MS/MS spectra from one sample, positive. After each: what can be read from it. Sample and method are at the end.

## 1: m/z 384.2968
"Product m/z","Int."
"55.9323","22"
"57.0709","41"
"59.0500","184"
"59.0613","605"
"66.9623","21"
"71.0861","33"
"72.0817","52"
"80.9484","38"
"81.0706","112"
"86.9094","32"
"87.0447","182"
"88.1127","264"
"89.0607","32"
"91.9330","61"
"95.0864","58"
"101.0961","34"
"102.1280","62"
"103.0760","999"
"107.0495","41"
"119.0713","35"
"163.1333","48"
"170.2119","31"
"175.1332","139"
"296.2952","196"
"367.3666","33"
Fragments with one fitting formula: 102.1280 C6H16N+, 95.0864 C7H11+, 88.1127 C5H14N+, 87.0447 C4H7O2+, 81.0706 C6H9+, 72.0817 C4H10N+, 59.0613 C2H7N2+, 59.0500 C3H7O+. Candidate ion formulas, none certain: C19H38N5O3+ 0.11. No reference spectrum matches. RT = 1.8 min

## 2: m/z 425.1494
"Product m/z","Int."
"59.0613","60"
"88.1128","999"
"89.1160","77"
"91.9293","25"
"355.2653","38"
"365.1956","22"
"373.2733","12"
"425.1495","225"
Fragments with one fitting formula: 88.1128 C5H14N+, 59.0613 C2H7N2+. Formula: undetermined. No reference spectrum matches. RT = 2.3 min

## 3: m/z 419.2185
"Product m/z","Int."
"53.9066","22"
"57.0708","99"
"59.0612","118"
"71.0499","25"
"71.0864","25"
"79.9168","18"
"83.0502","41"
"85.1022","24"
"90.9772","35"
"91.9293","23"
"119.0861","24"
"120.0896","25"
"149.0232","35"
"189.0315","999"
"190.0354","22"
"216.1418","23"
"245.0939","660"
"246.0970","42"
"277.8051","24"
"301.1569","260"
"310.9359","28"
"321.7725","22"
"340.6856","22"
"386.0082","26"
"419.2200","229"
Fragments with one fitting formula: 59.0612 C2H7N2+, 57.0708 C4H9+. Candidate ion formulas, none certain: C22H31N2O6+ 0.18. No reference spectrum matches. RT = 2.3 min

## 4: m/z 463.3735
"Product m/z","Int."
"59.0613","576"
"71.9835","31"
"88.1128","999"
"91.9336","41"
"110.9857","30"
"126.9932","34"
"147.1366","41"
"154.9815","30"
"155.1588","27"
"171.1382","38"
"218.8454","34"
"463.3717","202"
The ion is C27H52NaO4+. Another ion of the same compound would help confirm this. Some main peaks are unassigned, so the spectrum may be mixed. RT = 2.8 min

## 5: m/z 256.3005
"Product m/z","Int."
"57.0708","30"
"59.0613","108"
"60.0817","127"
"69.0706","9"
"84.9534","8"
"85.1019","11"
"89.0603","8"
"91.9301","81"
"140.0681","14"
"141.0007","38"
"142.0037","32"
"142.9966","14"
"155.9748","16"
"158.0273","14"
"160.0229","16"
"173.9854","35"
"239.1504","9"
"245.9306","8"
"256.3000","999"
The ion is C17H38N+. A better scan would help confirm this. RT = 2.9 min

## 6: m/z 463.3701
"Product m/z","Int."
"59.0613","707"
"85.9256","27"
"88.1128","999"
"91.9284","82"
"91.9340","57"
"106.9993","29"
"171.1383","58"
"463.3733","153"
Fragments with one fitting formula: 88.1128 C5H14N+, 59.0613 C2H7N2+. Formula: undetermined. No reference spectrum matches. RT = 3.3 min

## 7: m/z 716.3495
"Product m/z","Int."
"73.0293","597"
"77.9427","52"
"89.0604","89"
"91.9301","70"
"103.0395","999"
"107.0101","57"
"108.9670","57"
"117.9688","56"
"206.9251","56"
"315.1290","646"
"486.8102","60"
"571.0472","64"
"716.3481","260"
Fragments with one fitting formula: 103.0395 C4H7O3+, 89.0604 C4H9O2+, 73.0293 C3H5O2+. Formula: undetermined. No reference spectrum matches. RT = 4.2 min

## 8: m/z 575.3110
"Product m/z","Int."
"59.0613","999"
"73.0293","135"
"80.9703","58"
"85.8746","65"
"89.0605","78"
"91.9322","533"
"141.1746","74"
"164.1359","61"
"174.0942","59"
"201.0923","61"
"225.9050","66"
Fragments with one fitting formula: 89.0605 C4H9O2+, 73.0293 C3H5O2+, 59.0613 C2H7N2+. Formula: undetermined. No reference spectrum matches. RT = 4.2 min

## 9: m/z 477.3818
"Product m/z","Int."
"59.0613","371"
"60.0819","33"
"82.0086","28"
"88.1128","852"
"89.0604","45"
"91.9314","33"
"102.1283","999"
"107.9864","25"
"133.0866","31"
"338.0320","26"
Fragments with one fitting formula: 102.1283 C6H16N+, 88.1128 C5H14N+, 59.0613 C2H7N2+. Formula: undetermined. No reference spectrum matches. RT = 4.5 min

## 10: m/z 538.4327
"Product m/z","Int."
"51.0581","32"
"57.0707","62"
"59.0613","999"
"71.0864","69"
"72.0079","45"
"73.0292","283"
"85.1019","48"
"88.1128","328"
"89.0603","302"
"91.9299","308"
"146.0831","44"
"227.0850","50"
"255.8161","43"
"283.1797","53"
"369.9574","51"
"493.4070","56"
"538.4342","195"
Tentative composition C28H60NO8+. Another ion of the same compound would help confirm this. Some main peaks are unassigned, so the spectrum may be mixed. RT = 4.7 min

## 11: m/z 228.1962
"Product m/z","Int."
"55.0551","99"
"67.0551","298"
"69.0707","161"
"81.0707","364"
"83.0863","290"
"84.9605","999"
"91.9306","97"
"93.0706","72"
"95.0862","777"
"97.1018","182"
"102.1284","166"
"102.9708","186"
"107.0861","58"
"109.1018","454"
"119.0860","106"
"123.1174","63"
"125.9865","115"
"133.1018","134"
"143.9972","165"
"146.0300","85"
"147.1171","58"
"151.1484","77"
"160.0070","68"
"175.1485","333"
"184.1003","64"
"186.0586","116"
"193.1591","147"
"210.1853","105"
The ion is C13H26NO2+. (p = 0.92). RT = 5.6 min.
Peak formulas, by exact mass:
- 55.0551 = C4H7+
- 67.0551 = C5H7+
- 69.0707 = C5H9+
- 81.0707 = C6H9+
- 83.0863 = C6H11+
- 93.0706 = C7H9+
- 95.0862 = C7H11+
- 97.1018 = C7H13+
- 102.1284 = C6H16N+
- 107.0861 = C8H11+
- 109.1018 = C8H13+
- 119.0860 = C9H11+
- 123.1174 = C9H15+
- 133.1018 = C10H13+ (loss of C3H13NO2)
- 147.1171 = C11H15+ (loss of C2H11NO2)
- 151.1484 = C11H19+ (loss of C2H7NO2)
- 175.1485 = C13H19+ (loss of 2 H2O + NH3)
- 193.1591 = C13H21O+ (loss of H2O + NH3)
- 210.1853 = C13H24NO+ (loss of H2O)

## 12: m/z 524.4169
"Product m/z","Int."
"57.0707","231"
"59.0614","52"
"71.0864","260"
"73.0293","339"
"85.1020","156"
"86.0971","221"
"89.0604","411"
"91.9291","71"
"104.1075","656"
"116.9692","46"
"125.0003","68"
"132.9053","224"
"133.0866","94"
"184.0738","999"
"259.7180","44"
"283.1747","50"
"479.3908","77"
Fragments with one fitting formula: 104.1075 C5H14NO+, 89.0604 C4H9O2+, 86.0971 C5H12N+, 85.1020 C6H13+, 73.0293 C3H5O2+, 71.0864 C5H11+, 59.0614 C2H7N2+, 57.0707 C4H9+. Possible markers: 104.1075 (choline), 89.0604 (polyethylene glycol unit). Formula: undetermined. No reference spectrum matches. RT = 5.7 min

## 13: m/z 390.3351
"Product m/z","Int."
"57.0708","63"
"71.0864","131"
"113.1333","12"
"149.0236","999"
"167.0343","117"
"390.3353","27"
Fragments with one fitting formula: 71.0864 C5H11+, 57.0708 C4H9+. Formula: undetermined. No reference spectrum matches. RT = 5.9 min

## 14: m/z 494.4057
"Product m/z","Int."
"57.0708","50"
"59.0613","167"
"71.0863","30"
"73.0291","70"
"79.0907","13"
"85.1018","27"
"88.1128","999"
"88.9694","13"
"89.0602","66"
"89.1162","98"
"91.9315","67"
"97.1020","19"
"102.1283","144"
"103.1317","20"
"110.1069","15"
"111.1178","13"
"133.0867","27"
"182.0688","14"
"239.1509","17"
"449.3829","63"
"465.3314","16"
Fragments with one fitting formula: 102.1283 C6H16N+, 89.0602 C4H9O2+, 88.1128 C5H14N+, 73.0291 C3H5O2+, 59.0613 C2H7N2+. Candidate ion formulas, none certain: C26H56NO7+ 0.33. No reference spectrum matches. RT = 6.2 min

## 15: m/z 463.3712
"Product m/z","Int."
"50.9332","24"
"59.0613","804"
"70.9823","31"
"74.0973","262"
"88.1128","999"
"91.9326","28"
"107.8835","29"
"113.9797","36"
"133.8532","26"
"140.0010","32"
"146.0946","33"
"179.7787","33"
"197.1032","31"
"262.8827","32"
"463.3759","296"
Fragments with one fitting formula: 88.1128 C5H14N+, 74.0973 C4H12N+, 59.0613 C2H7N2+. Candidate ion formulas, none certain: C31H47N2O+ 0.10. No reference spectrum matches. RT = 6.4 min

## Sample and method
Sample origin: Homo sapiens
Acquired on: Q-Exactive
Preparation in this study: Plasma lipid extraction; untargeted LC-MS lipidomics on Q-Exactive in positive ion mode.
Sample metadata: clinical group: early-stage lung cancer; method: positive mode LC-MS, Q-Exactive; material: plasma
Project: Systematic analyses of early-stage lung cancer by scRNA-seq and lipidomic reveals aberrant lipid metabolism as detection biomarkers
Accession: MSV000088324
